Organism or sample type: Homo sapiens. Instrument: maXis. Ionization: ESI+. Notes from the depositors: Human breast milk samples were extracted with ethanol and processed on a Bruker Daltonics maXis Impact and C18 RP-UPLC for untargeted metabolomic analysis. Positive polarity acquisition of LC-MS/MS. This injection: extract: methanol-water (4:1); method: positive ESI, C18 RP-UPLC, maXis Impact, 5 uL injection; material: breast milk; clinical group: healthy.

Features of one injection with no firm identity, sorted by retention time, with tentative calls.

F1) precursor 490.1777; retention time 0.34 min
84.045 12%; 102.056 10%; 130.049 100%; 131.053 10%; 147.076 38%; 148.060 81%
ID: Reads as magnesium adduct ion (MgC17H30N4O11+).

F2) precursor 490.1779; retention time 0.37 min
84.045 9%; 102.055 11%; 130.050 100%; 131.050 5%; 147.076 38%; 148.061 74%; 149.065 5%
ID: Reads as magnesium adduct ion (MgC17H30N4O11+).

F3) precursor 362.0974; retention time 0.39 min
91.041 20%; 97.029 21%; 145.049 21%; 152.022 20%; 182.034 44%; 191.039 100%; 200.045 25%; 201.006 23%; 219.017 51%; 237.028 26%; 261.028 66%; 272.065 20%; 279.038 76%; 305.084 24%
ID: Mass differences fit C6H10O5 to 200.045, C6H12O6 to 182.034. By mass alone: 97.029 C5H5O2+.

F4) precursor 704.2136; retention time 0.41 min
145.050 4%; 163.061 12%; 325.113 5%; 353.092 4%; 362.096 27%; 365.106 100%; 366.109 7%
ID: Formula candidates: C28H38N3O18+ (score 0.08, explains 100%).

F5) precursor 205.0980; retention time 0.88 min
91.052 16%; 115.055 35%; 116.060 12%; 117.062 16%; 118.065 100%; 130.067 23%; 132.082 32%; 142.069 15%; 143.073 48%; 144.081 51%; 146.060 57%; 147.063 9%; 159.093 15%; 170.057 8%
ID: Ion C11H13N2O2+, likely [M+H]+ of C11H12N2O2; structure open. This scan alone may not settle the call.
Possible structures for C11H12N2O2 [M+H]+ (probability): 0.30 Tryptophan, NC(Cc1c[nH]c2ccccc12)C(=O)O; 0.70 not listed
Fragment ions: 146.060: C9H8NO+ (C2H5NO lost); 144.081: C10H10N+ (CH3NO2 lost); 143.073: C10H9N+•; 118.065: C8H8N+ (C3H5NO2 lost)

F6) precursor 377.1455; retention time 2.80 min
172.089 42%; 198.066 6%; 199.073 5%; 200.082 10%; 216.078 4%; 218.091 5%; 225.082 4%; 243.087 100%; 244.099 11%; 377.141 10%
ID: [M+H]+ of C17H20N4O6, probably Riboflavin, Cc1cc2nc3c(=O)[nH]c(=O)nc-3n(CC(O)C(O)C(O)CO)c2cc1C.
Possible structures for C17H20N4O6 [M+H]+ (probability): 0.90 Riboflavin, Cc1cc2nc3c(=O)[nH]c(=O)nc-3n(CC(O)C(O)C(O)CO)c2cc1C; 0.10 not listed
Fragment ions: 225.082: C5H13N4O6+; 218.091: C11H12N3O2+; 200.082: C11H10N3O+; 198.066: C11H8N3O+; 172.089: C12H12O+•

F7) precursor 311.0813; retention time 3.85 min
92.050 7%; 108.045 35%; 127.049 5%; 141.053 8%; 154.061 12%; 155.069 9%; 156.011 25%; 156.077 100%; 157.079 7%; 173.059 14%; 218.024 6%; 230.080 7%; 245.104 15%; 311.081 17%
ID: [M+H]+ of C12H14N4O4S, probably Sulfadimethoxine, COc1cc(NS(=O)(=O)c2ccc(N)cc2)nc(OC)n1.
Possible structures for C12H14N4O4S [M+H]+ (probability): 0.78 Sulfadimethoxine, COc1cc(NS(=O)(=O)c2ccc(N)cc2)nc(OC)n1; 0.09 sulphamoprine, COc1cc(OC)nc(NS(=O)(=O)c2ccc(N)cc2)n1; 0.05 Sulfadoxine, COc1ncnc(NS(=O)(=O)c2ccc(N)cc2)c1OC; 0.08 not listed
Fragment ions: 311.081: C12H15N4O4S+ precursor; 245.104: C12H13N4O2+ (H2O2S lost); 218.024: C6H8N3O4S+ (piece *S(=O)(=O)Nc1cc(OC)nc(OC)n1); 156.077: C6H10N3O2+ (piece *Nc1cc(OC)nc(OC)n1); 156.011: C6H6NO2S+ (piece *S(=O)(=O)c1ccc(N)cc1); 154.061: C6H8N3O2+ (piece *Nc1cc(OC)nc(OC)n1); 108.045: C6H6NO+; 92.050: C6H6N+ (piece *c1ccc(N)cc1)

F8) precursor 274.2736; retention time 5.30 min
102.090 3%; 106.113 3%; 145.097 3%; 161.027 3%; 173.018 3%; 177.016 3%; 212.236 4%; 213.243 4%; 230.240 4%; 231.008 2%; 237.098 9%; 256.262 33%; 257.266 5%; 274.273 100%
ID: Ion C16H36NO2+, likely [M+H]+ of C16H35NO2; structure open.

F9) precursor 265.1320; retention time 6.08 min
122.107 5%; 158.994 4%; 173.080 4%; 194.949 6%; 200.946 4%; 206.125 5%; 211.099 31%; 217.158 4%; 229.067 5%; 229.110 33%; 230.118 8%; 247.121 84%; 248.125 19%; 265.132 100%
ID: Best ion formula, uncertain: C17H17N2O+. This scan alone may not settle the call.

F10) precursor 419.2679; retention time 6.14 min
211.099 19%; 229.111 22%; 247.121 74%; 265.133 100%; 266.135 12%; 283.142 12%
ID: Formula candidates: C19H39N4O4S+ (score 0.11, explains 64%).

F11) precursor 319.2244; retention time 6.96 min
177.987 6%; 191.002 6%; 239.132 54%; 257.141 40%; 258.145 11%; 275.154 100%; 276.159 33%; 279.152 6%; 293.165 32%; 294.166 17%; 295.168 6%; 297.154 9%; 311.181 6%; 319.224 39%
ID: Composition C18H32NaO3+; not identified further. This ion alone may not settle the call. Much of the strong signal is not assigned to this ion.

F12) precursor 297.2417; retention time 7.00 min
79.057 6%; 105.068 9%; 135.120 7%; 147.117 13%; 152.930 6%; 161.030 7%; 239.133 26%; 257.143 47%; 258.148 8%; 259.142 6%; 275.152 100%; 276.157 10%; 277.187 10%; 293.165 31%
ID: Composition C18H33O3+; not identified further. This scan alone may not settle the call. Much of the strong signal is not assigned to this ion.

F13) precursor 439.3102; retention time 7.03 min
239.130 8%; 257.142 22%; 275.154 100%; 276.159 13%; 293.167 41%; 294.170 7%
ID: Formula candidates: C23H43N4O2S+ (score 0.09, explains 65%).

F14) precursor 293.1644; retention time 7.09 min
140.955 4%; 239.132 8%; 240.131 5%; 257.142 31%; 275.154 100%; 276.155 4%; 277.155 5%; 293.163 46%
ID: Mass differences fit H2O to 275.154, 2 H2O to 257.142.

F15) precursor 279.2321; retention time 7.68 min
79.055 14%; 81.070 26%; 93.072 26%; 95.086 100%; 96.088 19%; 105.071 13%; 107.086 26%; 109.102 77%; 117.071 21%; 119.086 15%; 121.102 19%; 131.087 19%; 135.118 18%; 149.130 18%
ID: Composition C18H31O2+; not identified further. This scan alone may not settle the call.
Fragment ions: 119.086: C9H11+; 117.071: C9H9+; 109.102: C8H13+; 107.086: C8H11+; 105.071: C8H9+; 95.086: C7H11+; 81.070: C6H9+

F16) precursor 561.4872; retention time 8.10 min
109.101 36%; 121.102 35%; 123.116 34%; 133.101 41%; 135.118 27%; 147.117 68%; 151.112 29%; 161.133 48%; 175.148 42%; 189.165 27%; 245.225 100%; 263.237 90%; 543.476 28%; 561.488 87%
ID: Composition C36H65O4+; not identified further.
Fragment ions: 561.488: C36H65O4+ precursor; 543.476: C36H63O3+ (H2O lost); 263.237: C18H31O+; 189.165: C14H21+; 175.148: C13H19+; 161.133: C12H17+; 151.112: C10H15O+; 147.117: C11H15+; 135.118: C10H15+; 133.101: C10H13+; 123.116: C9H15+; 121.102: C9H13+; 109.101: C8H13+

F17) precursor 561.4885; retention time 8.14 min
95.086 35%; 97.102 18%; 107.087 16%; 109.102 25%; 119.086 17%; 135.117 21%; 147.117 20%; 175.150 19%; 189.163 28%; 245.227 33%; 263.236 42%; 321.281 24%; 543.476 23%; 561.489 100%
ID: Composition C36H65O4+; not identified further. This scan alone may not settle the call.
Fragment ions: 561.489: C36H65O4+ precursor; 543.476: C36H63O3+ (H2O lost); 263.236: C18H31O+; 245.227: C18H29+; 189.163: C14H21+; 147.117: C11H15+; 135.117: C10H15+; 119.086: C9H11+; 97.102: C7H13+; 95.086: C7H11+

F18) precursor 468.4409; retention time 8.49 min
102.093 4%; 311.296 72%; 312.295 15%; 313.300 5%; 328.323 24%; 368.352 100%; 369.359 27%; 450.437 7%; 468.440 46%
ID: Likely CCCCCCCCCCCCCCCCCC(=O)OCCN1C(C)(C)CC(O)CC1(C)C or a close isomer (C29H57NO3, [M+H]+). This scan alone may not settle the call.
Possible structures for C29H57NO3 [M+H]+ (probability): 0.71 CCCCCCCCCCCCCCCCCC(=O)OCCN1C(C)(C)CC(O)CC1(C)C; 0.29 not listed
Fragment ions: 468.440: C29H58NO3+ precursor; 368.352: C23H46NO2+; 311.296: C20H39O2+

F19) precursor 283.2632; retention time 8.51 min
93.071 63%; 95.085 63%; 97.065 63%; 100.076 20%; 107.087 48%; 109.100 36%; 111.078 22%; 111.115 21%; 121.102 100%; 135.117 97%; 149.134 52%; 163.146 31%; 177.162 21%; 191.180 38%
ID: Composition C18H35O2+; not identified further. This scan alone may not settle the call.

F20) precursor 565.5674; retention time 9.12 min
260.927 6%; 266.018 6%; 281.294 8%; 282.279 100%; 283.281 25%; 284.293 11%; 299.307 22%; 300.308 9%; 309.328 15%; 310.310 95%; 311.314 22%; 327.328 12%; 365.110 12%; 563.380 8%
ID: Tentatively N-[2-(hexadecanoylamino)ethyl]octadecanamide, CCCCCCCCCCCCCCCCCC(=O)NCCNC(=O)CCCCCCCCCCCCCCC or a related isomer (C36H72N2O2, [M+H]+). This scan alone may not settle the call.
Possible structures for C36H72N2O2 [M+H]+ (probability): 0.69 N-[2-(hexadecanoylamino)ethyl]octadecanamide, CCCCCCCCCCCCCCCCCC(=O)NCCNC(=O)CCCCCCCCCCCCCCC; 0.31 not listed
Fragment ions: 310.310: C20H40NO+; 309.328: C20H41N2+; 299.307: C18H39N2O+; 282.279: C18H36NO+; 281.294: C18H37N2+

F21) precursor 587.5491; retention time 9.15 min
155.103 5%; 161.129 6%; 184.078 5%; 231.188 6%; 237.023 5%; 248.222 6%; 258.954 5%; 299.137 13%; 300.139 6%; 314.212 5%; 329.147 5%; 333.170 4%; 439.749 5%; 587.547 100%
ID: Best ion formula, uncertain: C36H72N2NaO2+. This ion alone may not settle the call.

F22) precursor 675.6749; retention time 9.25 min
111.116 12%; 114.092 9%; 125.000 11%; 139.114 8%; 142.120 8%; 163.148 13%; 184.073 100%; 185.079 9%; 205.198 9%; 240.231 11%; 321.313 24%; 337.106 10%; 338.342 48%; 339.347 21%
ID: By mass alone: 163.148 C12H19+, 114.092 C6H12NO+.

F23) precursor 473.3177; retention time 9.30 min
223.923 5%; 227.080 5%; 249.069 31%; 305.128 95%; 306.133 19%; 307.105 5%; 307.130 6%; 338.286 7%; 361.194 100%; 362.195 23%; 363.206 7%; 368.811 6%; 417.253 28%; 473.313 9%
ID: Composition C29H46O3P+; not identified further. This scan alone may not settle the call.

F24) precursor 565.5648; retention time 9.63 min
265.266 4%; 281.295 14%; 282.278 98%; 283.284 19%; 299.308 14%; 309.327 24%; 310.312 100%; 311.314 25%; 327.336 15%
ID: Best ion formula, uncertain: C36H73N2O2+. The call may need more than this one scan.

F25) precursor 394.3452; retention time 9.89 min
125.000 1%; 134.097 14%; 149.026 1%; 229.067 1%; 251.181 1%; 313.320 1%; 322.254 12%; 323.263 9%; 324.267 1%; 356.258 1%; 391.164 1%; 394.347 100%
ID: Tentatively DODPA, CC(C)(C)CC(C)(C)c1ccc(Nc2ccc(C(C)(C)CC(C)(C)C)cc2)cc1 (C28H43N, [M+H]+).
Possible structures for C28H43N [M+H]+ (probability): 0.68 DODPA, CC(C)(C)CC(C)(C)c1ccc(Nc2ccc(C(C)(C)CC(C)(C)C)cc2)cc1; 0.12 CCCCCC(C)(C)c1ccc(Nc2ccc(C(C)(C)CCCCC)cc2)cc1; 0.04 CCC(C)(C)C(C)(C)c1ccc(Nc2ccc(C(C)(C)C(C)(C)CC)cc2)cc1; 0.16 not listed
Fragment ions: 394.347: C28H44N+ precursor; 322.254: C23H32N+ (C5H12 lost); 134.097: C9H12N+

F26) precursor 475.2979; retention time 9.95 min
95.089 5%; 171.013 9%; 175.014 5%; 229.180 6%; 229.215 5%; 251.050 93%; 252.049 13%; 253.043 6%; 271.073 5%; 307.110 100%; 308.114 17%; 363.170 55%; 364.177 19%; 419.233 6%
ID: Tentatively bis(2,4-ditert-butylphenyl) hydrogen phosphate, CC(C)(C)c1ccc(OP(=O)(O)Oc2ccc(C(C)(C)C)cc2C(C)(C)C)c(C(C)(C)C)c1 (C28H43O4P, [M+H]+). This scan alone may not settle the call.
Possible structures for C28H43O4P [M+H]+ (probability): 0.54 bis(2,4-ditert-butylphenyl) hydrogen phosphate, CC(C)(C)c1ccc(OP(=O)(O)Oc2ccc(C(C)(C)C)cc2C(C)(C)C)c(C(C)(C)C)c1; 0.46 not listed
Fragment ions: 419.233: C24H36O4P+ (C4H8 lost); 363.170: C20H28O4P+; 307.110: C16H20O4P+

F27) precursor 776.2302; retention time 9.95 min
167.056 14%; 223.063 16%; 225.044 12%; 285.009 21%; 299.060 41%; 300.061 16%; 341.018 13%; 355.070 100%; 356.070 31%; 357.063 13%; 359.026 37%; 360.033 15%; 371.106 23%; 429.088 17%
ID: Likely siloxane background ion.

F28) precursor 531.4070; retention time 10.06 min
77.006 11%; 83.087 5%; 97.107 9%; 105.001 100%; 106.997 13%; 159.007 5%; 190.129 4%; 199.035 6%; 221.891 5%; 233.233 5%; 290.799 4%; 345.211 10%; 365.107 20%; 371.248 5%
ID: Best ion formula, uncertain: C30H59O5S+.
Possible structures for C30H58O5S [M+H]+ (probability): 0.39 Didodecyl 3,3'-sulphinylbispropionate, CCCCCCCCCCCCOC(=O)CC[S+]([O-])CCC(=O)OCCCCCCCCCCCC; 0.03 CCCCCCCCCCCCOC(=O)CCSCC(O)C(=O)OCCCCCCCCCCCC; 0.58 not listed
Fragment ions: 106.997: C2H3O5+; 105.001: C3H5O2S+; 77.006: C2H5OS+

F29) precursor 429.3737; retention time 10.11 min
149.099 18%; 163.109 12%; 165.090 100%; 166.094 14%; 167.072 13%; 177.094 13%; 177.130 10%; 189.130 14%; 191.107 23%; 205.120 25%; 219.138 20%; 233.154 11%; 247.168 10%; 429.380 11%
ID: Best ion formula, uncertain: C29H49O2+.
Fragment ions: 233.154: C15H21O2+; 219.138: C14H19O2+; 191.107: C12H15O2+; 165.090: C10H13O2+
